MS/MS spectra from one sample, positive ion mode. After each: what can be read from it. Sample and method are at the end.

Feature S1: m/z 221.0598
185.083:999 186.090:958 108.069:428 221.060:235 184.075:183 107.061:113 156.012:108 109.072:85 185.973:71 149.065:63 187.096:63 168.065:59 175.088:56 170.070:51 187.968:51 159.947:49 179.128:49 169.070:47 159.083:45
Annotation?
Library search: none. No confident formula. Mass differences fit HCl to 185.083. Observed at 5.5 min.

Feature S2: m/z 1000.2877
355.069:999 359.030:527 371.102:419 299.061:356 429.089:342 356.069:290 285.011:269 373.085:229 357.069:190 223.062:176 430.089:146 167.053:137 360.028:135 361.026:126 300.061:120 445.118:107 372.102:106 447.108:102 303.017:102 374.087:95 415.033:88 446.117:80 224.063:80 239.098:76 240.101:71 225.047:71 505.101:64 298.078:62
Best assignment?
Likely siloxane background ion. (p = 0.95). Observed at 9.5 min.

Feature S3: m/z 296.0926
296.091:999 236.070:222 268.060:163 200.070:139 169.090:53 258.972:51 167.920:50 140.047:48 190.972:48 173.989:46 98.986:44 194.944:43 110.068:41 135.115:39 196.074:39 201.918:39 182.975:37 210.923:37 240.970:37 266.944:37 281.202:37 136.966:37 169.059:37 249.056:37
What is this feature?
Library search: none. Ranked ion formulas (unconfirmed): C17H14NO4+ 0.10. Mass differences fit C2H4 to 268.060, C2H4O2 to 236.070. Observed at 3.8 min.

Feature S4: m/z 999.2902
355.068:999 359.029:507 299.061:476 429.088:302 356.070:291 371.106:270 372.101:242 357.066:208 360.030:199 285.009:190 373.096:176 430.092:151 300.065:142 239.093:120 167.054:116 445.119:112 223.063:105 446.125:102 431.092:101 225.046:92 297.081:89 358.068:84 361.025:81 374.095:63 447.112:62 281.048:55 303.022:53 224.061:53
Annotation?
Likely siloxane background ion. (p = 0.95). Observed at 9.5 min.

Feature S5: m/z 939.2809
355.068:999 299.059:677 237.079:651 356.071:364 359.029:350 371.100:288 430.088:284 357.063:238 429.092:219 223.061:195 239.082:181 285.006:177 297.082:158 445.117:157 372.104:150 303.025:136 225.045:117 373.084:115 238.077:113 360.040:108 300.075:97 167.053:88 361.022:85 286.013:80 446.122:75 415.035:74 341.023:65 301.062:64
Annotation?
Likely siloxane background ion. (p = 0.95). Observed at 11.1 min.

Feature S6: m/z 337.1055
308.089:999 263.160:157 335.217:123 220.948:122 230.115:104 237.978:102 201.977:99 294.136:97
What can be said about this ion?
Ion formula probably C18H18NaO5+. Another ion of the same compound would help confirm this. Observed at 7.9 min.

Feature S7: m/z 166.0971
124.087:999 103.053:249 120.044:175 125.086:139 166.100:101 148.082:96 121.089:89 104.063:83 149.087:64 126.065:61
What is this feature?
Ion formula probably C8H12N3O+. The call may need more than this one scan. (p = 0.73). Observed at 10.3 min.
Fragment ions: 120.044 C7H6NO+ loss of CH6N2 | 124.087 C6H10N3+ loss of C2H2O | 126.065 C5H8N3O+ loss of C3H4

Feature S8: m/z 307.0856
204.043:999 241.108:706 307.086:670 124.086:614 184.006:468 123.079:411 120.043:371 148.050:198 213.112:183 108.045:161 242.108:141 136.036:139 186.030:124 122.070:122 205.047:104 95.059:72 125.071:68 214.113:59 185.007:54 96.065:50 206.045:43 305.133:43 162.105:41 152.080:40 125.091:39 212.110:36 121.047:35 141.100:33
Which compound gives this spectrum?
Likely Cc1cc(C)nc(NS(=O)(=O)c2ccc(NC=O)cc2)n1 (C13H14N4O3S, [M+H]+). Class: Benzene and substituted derivatives. (p = 0.72). Observed at 4.8 min.
Fragment ions: 95.059 C5H7N2+ | 120.043 C7H6NO+ from *c1ccc(NC=O)cc1 | 122.070 C6H8N3+ from *Nc1nc(C)cc(C)n1 | 123.079 C6H9N3+• | 124.086 C6H10N3+ from *Nc1nc(C)cc(C)n1 | 125.071 C6H9N2O+ loss of C7H6N2O2S | 148.050 C7H6N3O+ loss of C6H9NO2S | 184.006 C7H6NO3S+ from *S(=O)(=O)c1ccc(NC=O)cc1 | 186.030 C11H6O3+• | 204.043 C6H10N3O3S+ loss of C7H5N | 213.112 C12H13N4+ loss of CH2O3S | 241.108 C13H13N4O+ loss of H2O2S | 307.086 precursor
Candidates for C13H14N4O3S [M+H]+, with the chance of each: 0.72 Cc1cc(C)nc(NS(=O)(=O)c2ccc(NC=O)cc2)n1 | 0.28 not listed

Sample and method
Acquired on: maXis
Run details: run type: standard; extract: methanol (100%)
Study: C.acnes and S.aureus BHI coculture
Keywords: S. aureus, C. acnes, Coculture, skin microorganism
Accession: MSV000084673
